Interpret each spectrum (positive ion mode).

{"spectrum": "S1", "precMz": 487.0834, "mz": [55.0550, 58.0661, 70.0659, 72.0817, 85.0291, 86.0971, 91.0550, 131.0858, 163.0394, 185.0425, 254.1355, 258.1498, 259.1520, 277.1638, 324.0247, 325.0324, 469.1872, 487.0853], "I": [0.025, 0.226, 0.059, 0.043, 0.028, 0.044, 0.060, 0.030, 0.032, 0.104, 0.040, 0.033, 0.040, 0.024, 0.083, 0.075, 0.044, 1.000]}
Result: By mass alone: 131.0858 C10H11+, 91.0550 C7H7+, 86.0971 C5H12N+, 85.0291 C4H5O2+. No formula scored well. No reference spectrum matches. Energy setting: 27.5.

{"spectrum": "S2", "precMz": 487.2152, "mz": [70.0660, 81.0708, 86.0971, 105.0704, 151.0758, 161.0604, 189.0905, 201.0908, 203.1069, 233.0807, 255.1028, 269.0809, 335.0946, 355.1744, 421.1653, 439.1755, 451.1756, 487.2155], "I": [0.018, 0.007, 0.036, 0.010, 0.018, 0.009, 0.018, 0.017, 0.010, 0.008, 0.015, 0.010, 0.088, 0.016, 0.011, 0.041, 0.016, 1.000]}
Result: Precursor loses C5H8O4 to 355.1744. By mass alone: 151.0758 C9H11O2+, 105.0704 C8H9+, 86.0971 C5H12N+. No formula scored well. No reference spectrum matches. Energy setting: 27.5.

{"spectrum": "S3", "precMz": 486.2853, "mz": [137.0598, 151.0752, 164.0276, 175.0757, 179.0399, 187.0759, 189.0917, 201.0908, 205.0867, 249.9283, 416.7993], "I": [0.543, 0.532, 0.219, 0.750, 0.210, 0.206, 1.000, 0.326, 0.223, 0.219, 0.208], "label": ["C8H9O2+", "C9H11O2+", "", "C11H11O2+", "", "C12H11O2+", "C12H13O2+", "C13H13O2+", "C12H13O3+", "", ""]}
Result: Best ion formula, uncertain: C28H40NO6+. Energy setting: 27.5.

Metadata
Study organism: Zanthoxylum armatum
Instrument: Q Exactive
Title: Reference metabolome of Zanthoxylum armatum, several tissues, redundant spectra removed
